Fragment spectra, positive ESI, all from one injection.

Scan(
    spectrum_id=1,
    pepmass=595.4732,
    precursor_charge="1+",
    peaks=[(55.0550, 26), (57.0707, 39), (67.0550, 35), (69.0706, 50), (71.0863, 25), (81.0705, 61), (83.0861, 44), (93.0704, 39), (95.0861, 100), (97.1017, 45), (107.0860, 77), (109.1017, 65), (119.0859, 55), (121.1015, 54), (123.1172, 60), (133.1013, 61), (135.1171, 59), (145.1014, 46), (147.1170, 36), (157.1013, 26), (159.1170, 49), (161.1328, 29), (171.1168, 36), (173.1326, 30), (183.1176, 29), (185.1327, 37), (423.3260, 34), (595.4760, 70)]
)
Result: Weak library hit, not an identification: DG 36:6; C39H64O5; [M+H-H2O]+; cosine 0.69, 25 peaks. No formula scored well. By mass alone: 173.1326 C13H17+, 171.1168 C13H15+, 161.1328 C12H17+, 159.1170 C12H15+, 157.1013 C12H13+, 147.1170 C11H15+, 145.1014 C11H13+, 135.1171 C10H15+, 133.1013 C10H13+, 123.1172 C9H15+, 121.1015 C9H13+, 119.0859 C9H11+, 109.1017 C8H13+, 107.0860 C8H11+, 97.1017 C7H13+, 95.0861 C7H11+, 93.0704 C7H9+, 83.0861 C6H11+, 81.0705 C6H9+. Elutes at 470 s.

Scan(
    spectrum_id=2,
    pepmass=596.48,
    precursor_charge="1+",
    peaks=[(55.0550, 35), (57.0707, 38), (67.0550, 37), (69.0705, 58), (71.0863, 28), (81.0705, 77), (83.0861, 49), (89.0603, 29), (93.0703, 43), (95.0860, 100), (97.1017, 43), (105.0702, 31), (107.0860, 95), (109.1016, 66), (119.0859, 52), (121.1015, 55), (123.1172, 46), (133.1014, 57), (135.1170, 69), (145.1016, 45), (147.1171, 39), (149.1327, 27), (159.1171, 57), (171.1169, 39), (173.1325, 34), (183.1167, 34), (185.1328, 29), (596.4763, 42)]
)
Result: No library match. No formula scored well. By mass alone: 173.1325 C13H17+, 171.1169 C13H15+, 159.1171 C12H15+, 149.1327 C11H17+, 147.1171 C11H15+, 145.1016 C11H13+, 135.1170 C10H15+, 133.1014 C10H13+, 123.1172 C9H15+, 121.1015 C9H13+, 119.0859 C9H11+, 109.1016 C8H13+, 107.0860 C8H11+, 105.0702 C8H9+, 97.1017 C7H13+, 95.0860 C7H11+, 93.0703 C7H9+, 89.0603 C4H9O2+, 83.0861 C6H11+. Elutes at 470 s.

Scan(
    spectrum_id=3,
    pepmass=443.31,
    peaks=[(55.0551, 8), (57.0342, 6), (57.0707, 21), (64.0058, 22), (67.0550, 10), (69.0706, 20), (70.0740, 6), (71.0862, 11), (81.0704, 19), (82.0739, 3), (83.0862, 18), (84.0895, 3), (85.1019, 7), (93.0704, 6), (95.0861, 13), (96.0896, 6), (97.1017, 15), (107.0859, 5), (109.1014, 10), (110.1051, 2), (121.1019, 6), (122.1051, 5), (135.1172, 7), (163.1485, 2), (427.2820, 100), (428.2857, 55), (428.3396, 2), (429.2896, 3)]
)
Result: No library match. No formula scored well. By mass alone: 135.1172 C10H15+, 121.1019 C9H13+, 109.1014 C8H13+, 97.1017 C7H13+, 95.0861 C7H11+, 93.0704 C7H9+, 81.0704 C6H9+. Elutes at 472 s.

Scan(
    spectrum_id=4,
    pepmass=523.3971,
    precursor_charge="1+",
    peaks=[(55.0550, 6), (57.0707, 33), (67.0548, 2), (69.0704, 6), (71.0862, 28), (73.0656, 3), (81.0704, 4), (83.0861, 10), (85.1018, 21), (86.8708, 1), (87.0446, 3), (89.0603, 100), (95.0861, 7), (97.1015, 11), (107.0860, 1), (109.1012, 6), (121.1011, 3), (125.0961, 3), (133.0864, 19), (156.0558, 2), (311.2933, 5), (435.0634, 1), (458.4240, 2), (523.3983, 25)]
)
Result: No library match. No formula scored well. By mass alone: 133.0864 C6H13O3+, 109.1012 C8H13+, 97.1015 C7H13+, 95.0861 C7H11+, 89.0603 C4H9O2+, 83.0861 C6H11+, 69.0704 C5H9+. Elutes at 490 s.

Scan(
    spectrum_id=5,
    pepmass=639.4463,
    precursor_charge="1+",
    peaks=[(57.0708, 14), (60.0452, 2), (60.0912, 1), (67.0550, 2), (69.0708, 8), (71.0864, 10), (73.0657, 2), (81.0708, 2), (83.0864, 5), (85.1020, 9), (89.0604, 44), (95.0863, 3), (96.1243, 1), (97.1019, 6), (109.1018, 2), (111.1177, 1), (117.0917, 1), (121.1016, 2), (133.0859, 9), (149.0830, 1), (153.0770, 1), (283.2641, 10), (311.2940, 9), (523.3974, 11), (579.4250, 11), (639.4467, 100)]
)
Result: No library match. No formula scored well. By mass alone: 133.0859 C6H13O3+. Elutes at 492 s.

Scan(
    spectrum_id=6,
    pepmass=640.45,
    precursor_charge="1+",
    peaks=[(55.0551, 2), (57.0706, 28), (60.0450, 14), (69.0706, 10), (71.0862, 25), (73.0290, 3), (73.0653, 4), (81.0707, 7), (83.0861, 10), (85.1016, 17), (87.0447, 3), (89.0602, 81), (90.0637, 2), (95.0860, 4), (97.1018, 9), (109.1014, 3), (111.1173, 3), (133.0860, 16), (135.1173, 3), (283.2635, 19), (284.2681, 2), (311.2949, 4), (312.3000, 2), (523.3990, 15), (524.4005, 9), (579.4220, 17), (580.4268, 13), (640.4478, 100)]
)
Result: Best ion formula, uncertain: C36H63O9+. What was isolated is the M+1 isotope of that ion. Elutes at 493 s.

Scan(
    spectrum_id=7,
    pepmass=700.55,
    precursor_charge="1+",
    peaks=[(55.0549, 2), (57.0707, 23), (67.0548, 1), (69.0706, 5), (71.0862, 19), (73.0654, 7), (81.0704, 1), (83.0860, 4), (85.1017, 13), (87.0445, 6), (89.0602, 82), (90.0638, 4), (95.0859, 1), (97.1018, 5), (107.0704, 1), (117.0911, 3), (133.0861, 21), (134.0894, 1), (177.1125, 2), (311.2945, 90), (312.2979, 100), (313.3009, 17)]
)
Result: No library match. No formula scored well. By mass alone: 133.0861 C6H13O3+, 89.0602 C4H9O2+, 87.0445 C4H7O2+, 85.1017 C6H13+. Elutes at 498 s.

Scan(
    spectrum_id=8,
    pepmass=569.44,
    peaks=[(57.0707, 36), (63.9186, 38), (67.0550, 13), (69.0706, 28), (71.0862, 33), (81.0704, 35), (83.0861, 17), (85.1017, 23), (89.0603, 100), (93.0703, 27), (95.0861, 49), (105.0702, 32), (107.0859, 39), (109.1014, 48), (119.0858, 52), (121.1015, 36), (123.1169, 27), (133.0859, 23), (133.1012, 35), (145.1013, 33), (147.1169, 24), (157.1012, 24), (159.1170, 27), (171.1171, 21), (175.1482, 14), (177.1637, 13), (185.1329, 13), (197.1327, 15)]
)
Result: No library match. No formula scored well. By mass alone: 171.1171 C13H15+, 159.1170 C12H15+, 157.1012 C12H13+, 147.1169 C11H15+, 145.1013 C11H13+, 133.1012 C10H13+, 133.0859 C6H13O3+, 123.1169 C9H15+, 121.1015 C9H13+, 119.0858 C9H11+, 109.1014 C8H13+, 107.0859 C8H11+, 105.0702 C8H9+, 95.0861 C7H11+, 93.0703 C7H9+, 89.0603 C4H9O2+, 85.1017 C6H13+, 83.0861 C6H11+, 81.0704 C6H9+. Elutes at 504 s.

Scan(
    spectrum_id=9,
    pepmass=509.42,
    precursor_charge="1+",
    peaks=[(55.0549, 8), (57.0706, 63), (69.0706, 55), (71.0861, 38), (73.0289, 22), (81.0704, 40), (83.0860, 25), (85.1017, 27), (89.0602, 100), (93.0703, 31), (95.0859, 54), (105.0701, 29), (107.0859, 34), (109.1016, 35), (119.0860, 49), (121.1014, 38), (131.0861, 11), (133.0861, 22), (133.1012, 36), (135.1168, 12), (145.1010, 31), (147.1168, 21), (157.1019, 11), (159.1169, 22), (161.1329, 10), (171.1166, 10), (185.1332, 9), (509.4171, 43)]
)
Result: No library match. No formula scored well. By mass alone: 171.1166 C13H15+, 161.1329 C12H17+, 159.1169 C12H15+, 157.1019 C12H13+, 147.1168 C11H15+, 145.1010 C11H13+, 135.1168 C10H15+, 133.1012 C10H13+, 133.0861 C6H13O3+, 131.0861 C10H11+, 121.1014 C9H13+, 119.0860 C9H11+, 109.1016 C8H13+, 107.0859 C8H11+, 105.0701 C8H9+, 95.0859 C7H11+, 93.0703 C7H9+, 89.0602 C4H9O2+, 85.1017 C6H13+, 83.0860 C6H11+, 81.0704 C6H9+, 73.0289 C3H5O2+, 71.0861 C5H11+. Elutes at 504 s.

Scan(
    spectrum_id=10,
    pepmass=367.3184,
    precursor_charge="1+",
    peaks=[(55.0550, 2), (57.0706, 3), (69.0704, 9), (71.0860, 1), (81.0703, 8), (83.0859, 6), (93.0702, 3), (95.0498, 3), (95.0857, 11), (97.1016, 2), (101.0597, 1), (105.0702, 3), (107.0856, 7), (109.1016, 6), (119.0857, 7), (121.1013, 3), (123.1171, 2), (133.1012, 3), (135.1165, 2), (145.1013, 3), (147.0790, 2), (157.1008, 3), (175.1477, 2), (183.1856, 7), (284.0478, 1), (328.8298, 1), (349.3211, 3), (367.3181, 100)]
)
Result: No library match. No formula scored well. By mass alone: 145.1013 C11H13+, 133.1012 C10H13+, 123.1171 C9H15+, 121.1013 C9H13+, 119.0857 C9H11+, 109.1016 C8H13+, 107.0856 C8H11+, 105.0702 C8H9+, 101.0597 C5H9O2+, 97.1016 C7H13+, 95.0857 C7H11+, 93.0702 C7H9+, 83.0859 C6H11+, 81.0703 C6H9+, 71.0860 C5H11+, 69.0704 C5H9+. Elutes at 506 s.

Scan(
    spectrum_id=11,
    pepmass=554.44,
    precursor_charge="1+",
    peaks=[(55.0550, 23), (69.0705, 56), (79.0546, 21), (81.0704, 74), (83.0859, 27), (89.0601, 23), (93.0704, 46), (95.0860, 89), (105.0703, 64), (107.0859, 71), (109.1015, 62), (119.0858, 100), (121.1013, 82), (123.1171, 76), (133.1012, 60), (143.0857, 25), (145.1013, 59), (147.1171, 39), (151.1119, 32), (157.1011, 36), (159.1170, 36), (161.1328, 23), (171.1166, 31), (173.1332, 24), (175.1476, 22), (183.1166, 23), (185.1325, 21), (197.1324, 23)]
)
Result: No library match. No formula scored well. By mass alone: 173.1332 C13H17+, 171.1166 C13H15+, 161.1328 C12H17+, 159.1170 C12H15+, 157.1011 C12H13+, 151.1119 C10H15O+, 147.1171 C11H15+, 145.1013 C11H13+, 143.0857 C11H11+, 133.1012 C10H13+, 123.1171 C9H15+, 121.1013 C9H13+, 119.0858 C9H11+, 109.1015 C8H13+, 107.0859 C8H11+, 105.0703 C8H9+, 95.0860 C7H11+, 93.0704 C7H9+, 89.0601 C4H9O2+, 83.0859 C6H11+, 81.0704 C6H9+, 79.0546 C6H7+. Elutes at 506 s.

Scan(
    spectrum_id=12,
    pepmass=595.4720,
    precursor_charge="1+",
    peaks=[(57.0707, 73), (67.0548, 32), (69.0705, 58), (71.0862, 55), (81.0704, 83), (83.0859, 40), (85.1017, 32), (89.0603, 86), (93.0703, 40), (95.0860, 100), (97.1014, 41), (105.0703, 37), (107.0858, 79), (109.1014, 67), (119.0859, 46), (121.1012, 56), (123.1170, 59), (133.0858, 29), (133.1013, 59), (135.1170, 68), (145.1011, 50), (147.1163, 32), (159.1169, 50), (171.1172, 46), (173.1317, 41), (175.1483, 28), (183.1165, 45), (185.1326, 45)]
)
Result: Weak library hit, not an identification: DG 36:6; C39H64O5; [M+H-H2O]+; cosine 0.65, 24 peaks. No formula scored well. By mass alone: 171.1172 C13H15+, 159.1169 C12H15+, 145.1011 C11H13+, 135.1170 C10H15+, 133.1013 C10H13+, 133.0858 C6H13O3+, 123.1170 C9H15+, 121.1012 C9H13+, 119.0859 C9H11+, 109.1014 C8H13+, 107.0858 C8H11+, 105.0703 C8H9+, 97.1014 C7H13+, 95.0860 C7H11+, 93.0703 C7H9+, 89.0603 C4H9O2+, 85.1017 C6H13+, 83.0859 C6H11+, 81.0704 C6H9+. Elutes at 517 s.

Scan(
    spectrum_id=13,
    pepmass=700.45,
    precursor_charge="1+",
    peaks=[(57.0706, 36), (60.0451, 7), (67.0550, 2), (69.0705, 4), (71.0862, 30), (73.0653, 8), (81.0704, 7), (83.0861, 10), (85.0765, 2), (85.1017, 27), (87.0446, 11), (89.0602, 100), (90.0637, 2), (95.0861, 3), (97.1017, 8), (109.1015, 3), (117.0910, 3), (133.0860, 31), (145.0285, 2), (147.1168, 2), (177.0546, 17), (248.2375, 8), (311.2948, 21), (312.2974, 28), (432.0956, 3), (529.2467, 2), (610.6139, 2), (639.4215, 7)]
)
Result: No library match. No formula scored well. By mass alone: 133.0860 C6H13O3+, 97.1017 C7H13+, 89.0602 C4H9O2+, 87.0446 C4H7O2+, 85.1017 C6H13+, 83.0861 C6H11+, 81.0704 C6H9+, 73.0653 C4H9O+. Elutes at 523 s.

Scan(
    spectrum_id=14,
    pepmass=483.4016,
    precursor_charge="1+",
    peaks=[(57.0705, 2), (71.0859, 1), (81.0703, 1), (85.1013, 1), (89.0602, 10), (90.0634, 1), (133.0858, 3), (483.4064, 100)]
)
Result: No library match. No formula scored well. By mass alone: 133.0858 C6H13O3+, 89.0602 C4H9O2+, 85.1013 C6H13+, 81.0703 C6H9+, 71.0859 C5H11+. Elutes at 531 s.

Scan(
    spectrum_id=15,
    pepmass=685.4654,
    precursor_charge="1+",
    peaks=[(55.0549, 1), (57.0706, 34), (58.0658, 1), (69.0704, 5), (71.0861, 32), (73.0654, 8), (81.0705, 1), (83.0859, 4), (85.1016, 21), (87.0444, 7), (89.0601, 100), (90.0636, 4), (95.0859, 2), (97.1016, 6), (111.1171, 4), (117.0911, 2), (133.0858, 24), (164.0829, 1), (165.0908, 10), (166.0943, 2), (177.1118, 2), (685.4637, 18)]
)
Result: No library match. No formula scored well. By mass alone: 133.0858 C6H13O3+, 97.1016 C7H13+, 89.0601 C4H9O2+, 87.0444 C4H7O2+, 85.1016 C6H13+, 73.0654 C4H9O+, 71.0861 C5H11+. Elutes at 536 s.

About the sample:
Source: Euphorbiaceae
MS platform: Q-Exactive Plus
Preparation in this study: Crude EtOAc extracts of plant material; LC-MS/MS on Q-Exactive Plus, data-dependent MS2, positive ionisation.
Material: plant crude extract
Method: Q-Exactive Plus, ddMS2, positive mode
Extract: ethyl acetate
Setting: New Caledonia
Title: New Caledonian Euphorbiaceae part2
MassIVE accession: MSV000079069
